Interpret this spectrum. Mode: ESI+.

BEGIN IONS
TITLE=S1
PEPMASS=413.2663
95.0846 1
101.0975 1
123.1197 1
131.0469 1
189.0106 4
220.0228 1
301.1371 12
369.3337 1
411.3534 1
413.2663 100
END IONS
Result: Composition C24H38NaO4+; not identified further. Eluted at 7.3 min.

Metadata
Species: Homo sapiens
MS platform: maXis
Study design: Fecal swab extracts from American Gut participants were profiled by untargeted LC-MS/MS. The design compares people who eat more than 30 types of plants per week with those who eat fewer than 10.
Extract: 90% ethanol-water
Material: feces (swab extract)
Study: AMG Veg 500 09222016
